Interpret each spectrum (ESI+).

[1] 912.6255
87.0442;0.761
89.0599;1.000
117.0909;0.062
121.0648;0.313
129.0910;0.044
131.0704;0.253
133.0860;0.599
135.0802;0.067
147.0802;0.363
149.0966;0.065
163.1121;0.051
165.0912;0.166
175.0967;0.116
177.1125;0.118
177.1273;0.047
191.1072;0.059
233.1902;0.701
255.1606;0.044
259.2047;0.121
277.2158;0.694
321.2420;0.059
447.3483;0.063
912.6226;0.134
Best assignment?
Ion C46H90NO16+, likely [M+NH4]+ of C46H86O16; structure open. RT = 10.5 min.
Structure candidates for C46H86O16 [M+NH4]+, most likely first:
CCCCCCCCCCc1ccc(OCCOCCOCCOCCOCCOCCOCCOCCOCCOCCOCCOCCOCCOCCOCCO)cc1 (in silico), p=0.07
CCOCCOCCOCCOCCOCCOCCOCCOCCOCCOCCOCCOCCOCCOCCOCCOc1ccc(C(C)(C)CC(C)(C)C)cc1 (in silico), p=0.06
CCCCCCCCc1ccc(OCCOCCOCCOCCOCCOCCOCCOCCOCCOCCOCCOCCOCCOCCOCCOCC)cc1 (in silico), p=0.04
other, p=0.83
Peak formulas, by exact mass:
m/z 87.0442 C4H7O2+
m/z 89.0599 C4H9O2+
m/z 117.0909 C6H13O2+
m/z 121.0648 C8H9O+
m/z 129.0910 C7H13O2+
m/z 131.0704 C6H11O3+
m/z 133.0860 C6H13O3+
m/z 135.0802 C9H11O+
m/z 147.0802 C10H11O+
m/z 149.0966 C10H13O+
m/z 163.1121 C11H15O+
m/z 165.0912 C10H13O2+
m/z 175.0967 C8H15O4+
m/z 177.1125 C8H17O4+
m/z 177.1273 C12H17O+
m/z 191.1072 C12H15O2+
m/z 233.1902 C16H25O+
m/z 255.1606 C14H23O4+
m/z 277.2158 C18H29O2+
m/z 321.2420 C20H33O3+
m/z 447.3483 C28H47O4+
m/z 912.6226 C46H90NO16+ precursor

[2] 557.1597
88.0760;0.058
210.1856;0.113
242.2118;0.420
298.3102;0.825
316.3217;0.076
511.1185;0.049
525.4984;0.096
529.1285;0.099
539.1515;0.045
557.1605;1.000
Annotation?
Mass differences fit C2H4 to 529.1285. Low-mass fragments fit 88.0760 C4H10NO+. Formula: undetermined. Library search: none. RT = 10.5 min

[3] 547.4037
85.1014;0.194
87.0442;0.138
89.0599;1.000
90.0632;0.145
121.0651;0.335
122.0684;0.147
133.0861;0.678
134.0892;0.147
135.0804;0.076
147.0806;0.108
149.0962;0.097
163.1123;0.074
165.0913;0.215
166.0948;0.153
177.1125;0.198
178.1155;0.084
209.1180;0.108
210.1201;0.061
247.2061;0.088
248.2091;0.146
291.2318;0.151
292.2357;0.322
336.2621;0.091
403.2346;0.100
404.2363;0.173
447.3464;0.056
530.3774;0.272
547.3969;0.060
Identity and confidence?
Mass differences fit NH3 to 530.3774. Low-mass fragments fit 163.1123 C11H15O+, 149.0962 C10H13O+, 133.0861 C6H13O3+, 121.0651 C8H9O+, 89.0599 C4H9O2+, 87.0442 C4H7O2+, 85.1014 C6H13+. Possible markers: 133.0861 (polyethylene glycol unit), 89.0599 (polyethylene glycol unit). Formula: undetermined. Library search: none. RT = 10.7 min

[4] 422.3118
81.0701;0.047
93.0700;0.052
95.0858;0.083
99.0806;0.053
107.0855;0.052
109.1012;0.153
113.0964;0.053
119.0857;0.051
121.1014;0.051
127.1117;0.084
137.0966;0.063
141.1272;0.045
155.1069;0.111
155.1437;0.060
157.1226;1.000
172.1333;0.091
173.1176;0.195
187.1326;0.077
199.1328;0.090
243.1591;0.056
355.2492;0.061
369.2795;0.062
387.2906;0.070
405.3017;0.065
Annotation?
Tentative composition C21H44NO7+. RT = 10.3 min.
Peak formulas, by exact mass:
m/z 81.0701 C6H9+
m/z 93.0700 C7H9+
m/z 95.0858 C7H11+
m/z 99.0806 C6H11O+
m/z 107.0855 C8H11+
m/z 109.1012 C8H13+
m/z 113.0964 C7H13O+
m/z 119.0857 C9H11+
m/z 121.1014 C9H13+
m/z 127.1117 C8H15O+
m/z 137.0966 C9H13O+
m/z 141.1272 C9H17O+
m/z 155.1069 C9H15O2+
m/z 155.1437 C10H19O+
m/z 157.1226 C9H17O2+
m/z 172.1333 C9H18NO2+
m/z 173.1176 C9H17O3+
m/z 187.1326 C10H19O3+
m/z 199.1328 C11H19O3+
m/z 355.2492 C20H35O5+ loss of CH9NO2

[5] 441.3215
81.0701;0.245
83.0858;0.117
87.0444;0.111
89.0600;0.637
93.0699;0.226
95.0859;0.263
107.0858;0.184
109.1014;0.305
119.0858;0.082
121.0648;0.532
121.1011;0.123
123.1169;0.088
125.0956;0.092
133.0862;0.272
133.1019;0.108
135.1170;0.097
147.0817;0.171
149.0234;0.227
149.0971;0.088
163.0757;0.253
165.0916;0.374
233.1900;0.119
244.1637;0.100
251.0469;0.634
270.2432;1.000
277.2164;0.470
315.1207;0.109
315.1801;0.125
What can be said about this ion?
Tentative composition C25H45O6+. This ion alone may not settle the call. RT = 10.6 min.
Peak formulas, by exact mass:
m/z 81.0701 C6H9+
m/z 83.0858 C6H11+
m/z 87.0444 C4H7O2+
m/z 93.0699 C7H9+
m/z 95.0859 C7H11+
m/z 107.0858 C8H11+
m/z 109.1014 C8H13+
m/z 119.0858 C9H11+
m/z 121.0648 C8H9O+
m/z 121.1011 C9H13+
m/z 123.1169 C9H15+
m/z 125.0956 C8H13O+
m/z 133.1019 C10H13+
m/z 135.1170 C10H15+
m/z 147.0817 C10H11O+
m/z 149.0234 C8H5O3+
m/z 149.0971 C10H13O+
m/z 163.0757 C10H11O2+
m/z 165.0916 C10H13O2+
m/z 233.1900 C16H25O+
m/z 277.2164 C18H29O2+
m/z 315.1801 C16H27O6+

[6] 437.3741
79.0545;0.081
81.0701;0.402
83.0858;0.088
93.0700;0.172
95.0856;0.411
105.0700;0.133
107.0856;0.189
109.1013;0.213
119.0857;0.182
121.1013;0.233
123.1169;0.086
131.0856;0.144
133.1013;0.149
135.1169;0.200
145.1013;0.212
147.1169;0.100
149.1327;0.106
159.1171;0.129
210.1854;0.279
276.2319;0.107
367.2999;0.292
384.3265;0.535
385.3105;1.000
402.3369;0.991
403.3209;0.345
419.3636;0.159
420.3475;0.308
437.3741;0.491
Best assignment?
The ion is C26H49N2O3+. This scan alone may not settle the call. RT = 10.3 min.
Peak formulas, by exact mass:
m/z 79.0545 C6H7+
m/z 81.0701 C6H9+
m/z 83.0858 C6H11+
m/z 93.0700 C7H9+
m/z 95.0856 C7H11+
m/z 105.0700 C8H9+
m/z 107.0856 C8H11+
m/z 109.1013 C8H13+
m/z 119.0857 C9H11+
m/z 121.1013 C9H13+
m/z 123.1169 C9H15+
m/z 131.0856 C10H11+
m/z 133.1013 C10H13+
m/z 135.1169 C10H15+
m/z 145.1013 C11H13+
m/z 147.1169 C11H15+
m/z 149.1327 C11H17+
m/z 159.1171 C12H15+
m/z 210.1854 C13H24NO+
m/z 276.2319 C18H30NO+
m/z 384.3265 C26H42NO+ loss of 2 H2O + NH3
m/z 402.3369 C26H44NO2+ loss of H2O + NH3
m/z 419.3636 C26H47N2O2+ loss of H2O
m/z 420.3475 C26H46NO3+ loss of NH3
m/z 437.3741 C26H49N2O3+ precursor

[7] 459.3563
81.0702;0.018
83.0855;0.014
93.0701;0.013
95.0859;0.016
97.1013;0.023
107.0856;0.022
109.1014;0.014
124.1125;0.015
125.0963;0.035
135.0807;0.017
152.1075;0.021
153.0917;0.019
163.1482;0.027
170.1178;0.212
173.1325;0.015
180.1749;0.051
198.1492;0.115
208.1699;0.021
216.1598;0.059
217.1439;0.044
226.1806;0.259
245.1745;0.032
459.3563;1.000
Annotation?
Tentative composition C26H48N2NaO3+. This ion alone may not settle the call. RT = 10.3 min.
Peak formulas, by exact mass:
m/z 81.0702 C6H9+
m/z 83.0855 C6H11+
m/z 93.0701 C7H9+
m/z 95.0859 C7H11+
m/z 97.1013 C7H13+
m/z 107.0856 C8H11+
m/z 109.1014 C8H13+
m/z 124.1125 C8H14N+
m/z 125.0963 C8H13O+
m/z 135.0807 C9H11O+
m/z 152.1075 C9H14NO+
m/z 153.0917 C9H13O2+
m/z 163.1482 C12H19+
m/z 170.1178 C9H16NO2+
m/z 173.1325 C13H17+
m/z 180.1749 C12H22N+
m/z 198.1492 C11H20NO2+
m/z 208.1699 C13H22NO+
m/z 216.1598 C11H22NO3+
m/z 226.1806 C13H24NO2+
m/z 459.3563 C26H48N2NaO3+ precursor

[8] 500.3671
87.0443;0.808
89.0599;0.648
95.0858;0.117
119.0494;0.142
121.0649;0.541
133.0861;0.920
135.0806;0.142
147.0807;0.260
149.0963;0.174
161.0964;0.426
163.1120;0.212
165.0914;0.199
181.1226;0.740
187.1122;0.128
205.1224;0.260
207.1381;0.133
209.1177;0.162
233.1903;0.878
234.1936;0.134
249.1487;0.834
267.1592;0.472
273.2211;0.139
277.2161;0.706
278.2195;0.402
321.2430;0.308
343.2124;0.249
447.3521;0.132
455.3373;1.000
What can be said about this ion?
Low-mass fragments fit 163.1120 C11H15O+, 149.0963 C10H13O+, 135.0806 C9H11O+, 133.0861 C6H13O3+, 121.0649 C8H9O+, 95.0858 C7H11+, 89.0599 C4H9O2+, 87.0443 C4H7O2+. Possible markers: 133.0861 (polyethylene glycol unit), 89.0599 (polyethylene glycol unit). Formula: undetermined. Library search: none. RT = 10.7 min

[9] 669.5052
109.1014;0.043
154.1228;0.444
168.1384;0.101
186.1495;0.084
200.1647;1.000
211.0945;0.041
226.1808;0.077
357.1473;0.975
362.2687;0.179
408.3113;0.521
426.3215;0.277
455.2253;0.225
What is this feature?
Low-mass fragments fit 168.1384 C10H18NO+, 154.1228 C9H16NO+. Formula: undetermined. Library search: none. RT = 10.4 min

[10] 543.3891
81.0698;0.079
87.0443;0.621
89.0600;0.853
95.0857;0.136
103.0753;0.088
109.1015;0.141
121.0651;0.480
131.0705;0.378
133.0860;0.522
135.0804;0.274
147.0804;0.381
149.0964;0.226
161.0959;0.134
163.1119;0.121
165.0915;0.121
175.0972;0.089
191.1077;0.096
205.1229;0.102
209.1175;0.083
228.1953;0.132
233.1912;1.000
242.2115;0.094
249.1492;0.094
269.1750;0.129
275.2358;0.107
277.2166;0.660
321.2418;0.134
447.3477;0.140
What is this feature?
Tentative composition C30H55O8+. RT = 10.7 min.
Peak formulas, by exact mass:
m/z 81.0698 C6H9+
m/z 87.0443 C4H7O2+
m/z 95.0857 C7H11+
m/z 103.0753 C5H11O2+
m/z 109.1015 C8H13+
m/z 121.0651 C8H9O+
m/z 131.0705 C6H11O3+
m/z 135.0804 C9H11O+
m/z 147.0804 C10H11O+
m/z 149.0964 C10H13O+
m/z 161.0959 C11H13O+
m/z 163.1119 C11H15O+
m/z 165.0915 C10H13O2+
m/z 175.0972 C8H15O4+
m/z 191.1077 C12H15O2+
m/z 205.1229 C13H17O2+
m/z 209.1175 C12H17O3+
m/z 233.1912 C16H25O+
m/z 249.1492 C15H21O3+
m/z 269.1750 C15H25O4+
m/z 277.2166 C18H29O2+
m/z 321.2418 C20H33O3+
m/z 447.3477 C28H47O4+ loss of C2H8O4

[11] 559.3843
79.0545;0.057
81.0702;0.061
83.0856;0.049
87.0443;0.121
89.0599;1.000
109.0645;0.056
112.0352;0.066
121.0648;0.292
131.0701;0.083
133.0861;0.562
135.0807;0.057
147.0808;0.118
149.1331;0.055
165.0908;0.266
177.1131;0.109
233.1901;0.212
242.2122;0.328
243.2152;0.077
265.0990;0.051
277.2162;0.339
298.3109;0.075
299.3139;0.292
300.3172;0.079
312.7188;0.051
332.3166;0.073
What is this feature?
Tentatively Anapoe-X-114, CC(C)(C)CC(C)(C)c1ccc(OCCOCCOCCOCCOCCOCCOCCOCCO)cc1 (C30H54O9, [M+H]+). Class: Benzene and substituted derivatives. RT = 10.4 min.
Structure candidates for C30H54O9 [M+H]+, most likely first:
Anapoe-X-114, CC(C)(C)CC(C)(C)c1ccc(OCCOCCOCCOCCOCCOCCOCCOCCO)cc1, p=0.63
other, p=0.37
Peak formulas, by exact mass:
m/z 79.0545 C6H7+
m/z 81.0702 C6H9+
m/z 83.0856 C6H11+
m/z 87.0443 C4H7O2+
m/z 89.0599 C4H9O2+
m/z 109.0645 C7H9O+
m/z 121.0648 C8H9O+
m/z 131.0701 C6H11O3+
m/z 133.0861 C6H13O3+
m/z 135.0807 C9H11O+
m/z 147.0808 C10H11O+
m/z 149.1331 C11H17+
m/z 165.0908 C10H13O2+
m/z 177.1131 C8H17O4+
m/z 233.1901 C16H25O+
m/z 277.2162 C18H29O2+

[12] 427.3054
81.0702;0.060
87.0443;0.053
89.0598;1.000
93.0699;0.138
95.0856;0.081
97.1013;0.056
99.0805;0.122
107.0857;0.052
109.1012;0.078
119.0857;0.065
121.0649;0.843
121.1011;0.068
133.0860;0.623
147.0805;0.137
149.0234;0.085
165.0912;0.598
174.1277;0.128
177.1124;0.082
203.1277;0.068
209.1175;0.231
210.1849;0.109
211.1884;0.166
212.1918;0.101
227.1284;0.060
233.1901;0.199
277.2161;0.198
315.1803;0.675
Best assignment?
Tentatively CC(C)(C)CC(C)(C)c1ccc(OCCOCCOCCOCCOCCO)cc1 (C24H42O6, [M+H]+). RT = 10.4 min.
Structure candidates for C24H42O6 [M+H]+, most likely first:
CC(C)(C)CC(C)(C)c1ccc(OCCOCCOCCOCCOCCO)cc1, p=0.70
other, p=0.30
Peak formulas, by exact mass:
m/z 81.0702 C6H9+
m/z 87.0443 C4H7O2+
m/z 93.0699 C7H9+
m/z 95.0856 C7H11+
m/z 97.1013 C7H13+
m/z 99.0805 C6H11O+
m/z 107.0857 C8H11+
m/z 109.1012 C8H13+
m/z 119.0857 C9H11+
m/z 121.0649 C8H9O+
m/z 121.1011 C9H13+
m/z 147.0805 C10H11O+
m/z 149.0234 C8H5O3+
m/z 165.0912 C10H13O2+
m/z 203.1277 C10H19O4+
m/z 209.1175 C12H17O3+
m/z 227.1284 C12H19O4+
m/z 233.1901 C16H25O+
m/z 277.2161 C18H29O2+
m/z 315.1803 C16H27O6+

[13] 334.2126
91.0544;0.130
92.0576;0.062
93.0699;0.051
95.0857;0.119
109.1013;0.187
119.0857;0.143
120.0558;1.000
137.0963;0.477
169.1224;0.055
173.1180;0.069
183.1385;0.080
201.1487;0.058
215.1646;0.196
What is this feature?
Tentative formulas, best first: C18H28N3O3+ (92% of fragment height). If right, neutral C18H27N3O3, [M+H]+. If C18H28N3O3+: fragments: 215.1646 C12H23O3+, 201.1487 C11H21O3+, 183.1385 C11H19O2+, 173.1180 C9H17O3+, 169.1224 C10H17O2+, 137.0963 C9H13O+, 120.0558 C6H6N3+, 119.0857 C9H11+, 109.1013 C8H13+, 95.0857 C7H11+, 93.0699 C7H9+, 91.0544 C7H7+. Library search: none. RT = 10.3 min

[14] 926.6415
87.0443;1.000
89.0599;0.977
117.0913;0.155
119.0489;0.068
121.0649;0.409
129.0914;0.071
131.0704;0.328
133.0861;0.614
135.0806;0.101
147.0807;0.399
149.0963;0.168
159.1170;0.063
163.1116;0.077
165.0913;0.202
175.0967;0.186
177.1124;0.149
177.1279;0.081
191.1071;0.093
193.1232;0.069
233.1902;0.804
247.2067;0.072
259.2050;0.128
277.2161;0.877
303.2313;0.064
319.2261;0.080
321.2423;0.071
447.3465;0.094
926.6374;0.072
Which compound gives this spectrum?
Low-mass fragments fit 159.1170 C12H15+, 149.0963 C10H13O+, 135.0806 C9H11O+, 133.0861 C6H13O3+, 131.0704 C6H11O3+, 129.0914 C7H13O2+, 121.0649 C8H9O+, 117.0913 C6H13O2+, 89.0599 C4H9O2+, 87.0443 C4H7O2+. Possible markers: 133.0861 (polyethylene glycol unit), 89.0599 (polyethylene glycol unit). Formula: undetermined. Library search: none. RT = 10.6 min

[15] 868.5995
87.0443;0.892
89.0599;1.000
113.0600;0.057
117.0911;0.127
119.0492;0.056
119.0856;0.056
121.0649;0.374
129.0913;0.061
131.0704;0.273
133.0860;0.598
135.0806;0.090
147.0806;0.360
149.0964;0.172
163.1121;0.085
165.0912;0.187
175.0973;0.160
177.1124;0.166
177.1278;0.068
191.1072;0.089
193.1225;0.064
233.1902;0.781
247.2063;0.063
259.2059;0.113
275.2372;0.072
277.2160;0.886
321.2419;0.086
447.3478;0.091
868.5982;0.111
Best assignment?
Tentative composition C44H86NO15+. RT = 10.5 min.
Peak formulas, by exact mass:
m/z 87.0443 C4H7O2+
m/z 89.0599 C4H9O2+
m/z 113.0600 C6H9O2+
m/z 117.0911 C6H13O2+
m/z 119.0492 C8H7O+
m/z 119.0856 C9H11+
m/z 121.0649 C8H9O+
m/z 129.0913 C7H13O2+
m/z 131.0704 C6H11O3+
m/z 133.0860 C6H13O3+
m/z 135.0806 C9H11O+
m/z 147.0806 C10H11O+
m/z 149.0964 C10H13O+
m/z 163.1121 C11H15O+
m/z 165.0912 C10H13O2+
m/z 175.0973 C8H15O4+
m/z 177.1124 C8H17O4+
m/z 177.1278 C12H17O+
m/z 191.1072 C12H15O2+
m/z 193.1225 C12H17O2+
m/z 233.1902 C16H25O+
m/z 247.2063 C17H27O+
m/z 259.2059 C18H27O+
m/z 275.2372 C19H31O+
m/z 277.2160 C18H29O2+
m/z 321.2419 C20H33O3+
m/z 447.3478 C28H47O4+
m/z 868.5982 C44H86NO15+ precursor

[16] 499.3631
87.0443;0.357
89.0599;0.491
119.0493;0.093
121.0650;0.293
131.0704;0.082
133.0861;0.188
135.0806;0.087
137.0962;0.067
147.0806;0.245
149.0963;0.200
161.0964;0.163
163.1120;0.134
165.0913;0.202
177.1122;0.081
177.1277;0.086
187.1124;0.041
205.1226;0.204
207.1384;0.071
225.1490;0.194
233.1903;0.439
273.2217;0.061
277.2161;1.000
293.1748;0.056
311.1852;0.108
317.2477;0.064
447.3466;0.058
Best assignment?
Tentative composition C28H51O7+. RT = 10.7 min.
Structure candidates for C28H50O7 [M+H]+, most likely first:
CCCCCCCCCCc1ccc(OCCOCCOCCOCCOCCOCCO)cc1, p=0.08
CCOCCOCCOCCOCCOCCOCCOc1ccc(C(C)(C)CC(C)(C)C)cc1 (in silico), p=0.03
other, p=0.89
Peak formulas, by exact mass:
m/z 87.0443 C4H7O2+
m/z 119.0493 C8H7O+
m/z 121.0650 C8H9O+
m/z 131.0704 C6H11O3+
m/z 135.0806 C9H11O+
m/z 137.0962 C9H13O+
m/z 147.0806 C10H11O+
m/z 149.0963 C10H13O+
m/z 161.0964 C11H13O+
m/z 163.1120 C11H15O+
m/z 165.0913 C10H13O2+
m/z 177.1277 C12H17O+
m/z 187.1124 C13H15O+
m/z 205.1226 C13H17O2+
m/z 207.1384 C13H19O2+
m/z 225.1490 C13H21O3+
m/z 233.1903 C16H25O+
m/z 273.2217 C19H29O+
m/z 277.2161 C18H29O2+
m/z 311.1852 C17H27O5+

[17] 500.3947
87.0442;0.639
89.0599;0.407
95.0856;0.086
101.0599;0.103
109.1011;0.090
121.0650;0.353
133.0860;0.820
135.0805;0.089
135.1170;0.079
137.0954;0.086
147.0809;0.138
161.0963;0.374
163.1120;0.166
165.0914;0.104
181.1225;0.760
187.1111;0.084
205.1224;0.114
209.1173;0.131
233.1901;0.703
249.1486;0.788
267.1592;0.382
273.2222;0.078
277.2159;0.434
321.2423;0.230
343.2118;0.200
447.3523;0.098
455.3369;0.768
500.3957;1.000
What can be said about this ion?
Tentative composition C28H54NO6+. RT = 10.8 min.
Peak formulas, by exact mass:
m/z 87.0442 C4H7O2+
m/z 95.0856 C7H11+
m/z 101.0599 C5H9O2+
m/z 109.1011 C8H13+
m/z 121.0650 C8H9O+
m/z 135.0805 C9H11O+
m/z 135.1170 C10H15+
m/z 137.0954 C9H13O+
m/z 147.0809 C10H11O+
m/z 161.0963 C11H13O+
m/z 163.1120 C11H15O+
m/z 165.0914 C10H13O2+
m/z 181.1225 C11H17O2+
m/z 187.1111 C13H15O+
m/z 205.1224 C13H17O2+
m/z 209.1173 C12H17O3+
m/z 233.1901 C16H25O+
m/z 249.1486 C15H21O3+
m/z 267.1592 C15H23O4+
m/z 273.2222 C19H29O+
m/z 343.2118 C18H31O6+
m/z 455.3369 C26H47O6+ loss of C2H7N
m/z 500.3957 C28H54NO6+ precursor

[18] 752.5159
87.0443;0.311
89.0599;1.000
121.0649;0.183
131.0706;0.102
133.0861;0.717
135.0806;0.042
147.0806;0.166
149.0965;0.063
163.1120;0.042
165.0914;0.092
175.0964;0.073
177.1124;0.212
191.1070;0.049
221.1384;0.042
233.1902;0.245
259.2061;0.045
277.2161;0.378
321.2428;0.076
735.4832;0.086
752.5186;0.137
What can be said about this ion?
Tentatively CC(C)(C)CC(C)(C)c1ccc(OCCOCCOCCOCCOCCOCCOCCOCCOCCOCCOCCOCCO)cc1 (C38H70O13, [M+NH4]+). Class: Benzene and substituted derivatives. RT = 10.3 min.
Structure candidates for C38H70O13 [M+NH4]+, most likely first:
CC(C)(C)CC(C)(C)c1ccc(OCCOCCOCCOCCOCCOCCOCCOCCOCCOCCOCCOCCO)cc1, p=0.59
CCCCCCCCc1ccc(OCCOCCOCCOCCOCCOCCOCCOCCOCCOCCOCCOCCO)cc1, p=0.08
other, p=0.33
Peak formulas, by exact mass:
m/z 87.0443 C4H7O2+
m/z 89.0599 C4H9O2+
m/z 121.0649 C8H9O+
m/z 131.0706 C6H11O3+
m/z 133.0861 C6H13O3+
m/z 135.0806 C9H11O+
m/z 147.0806 C10H11O+
m/z 149.0965 C10H13O+
m/z 163.1120 C11H15O+
m/z 165.0914 C10H13O2+
m/z 175.0964 C8H15O4+
m/z 177.1124 C8H17O4+
m/z 191.1070 C12H15O2+
m/z 221.1384 C10H21O5+
m/z 233.1902 C16H25O+
m/z 259.2061 C18H27O+
m/z 277.2161 C18H29O2+
m/z 321.2428 C20H33O3+
m/z 752.5186 C38H74NO13+ precursor

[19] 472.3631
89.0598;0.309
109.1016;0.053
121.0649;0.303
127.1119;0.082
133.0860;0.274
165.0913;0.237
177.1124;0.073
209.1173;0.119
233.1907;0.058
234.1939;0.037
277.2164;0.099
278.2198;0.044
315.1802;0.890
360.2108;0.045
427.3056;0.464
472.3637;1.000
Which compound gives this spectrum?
Ion C26H50NO6+, likely [M+NH4]+ of C26H46O6; structure open. RT = 10.4 min.
Structure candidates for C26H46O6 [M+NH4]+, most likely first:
CCOCCOCCOCCOCCOCCOc1ccc(C(C)(C)CC(C)(C)C)cc1, p=0.12
CCCCCCCC(C)(C)c1ccc(OCCOCCOCCOCCOCCO)cc1 (in silico), p=0.03
other, p=0.85
Peak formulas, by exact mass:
m/z 109.1016 C8H13+
m/z 121.0649 C8H9O+
m/z 127.1119 C8H15O+
m/z 165.0913 C10H13O2+
m/z 209.1173 C12H17O3+
m/z 233.1907 C16H25O+
m/z 315.1802 C16H27O6+
m/z 427.3056 C24H43O6+ loss of C2H7N
m/z 472.3637 C26H50NO6+ precursor

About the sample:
Mass spectrometer: Q-Exactive
Study design: Non-targeted LC-MS/MS of dissolved organic matter extracts from seawater at a pier. Runs appear to cover different sample volumes or extraction amounts (100, 500, 1000, 1L1g) with five replicates each plus blanks.
Method: Q-Exactive LC-MS/MS
Run type: blank
Title: DOM Scripps Pier - 02162016
Accession: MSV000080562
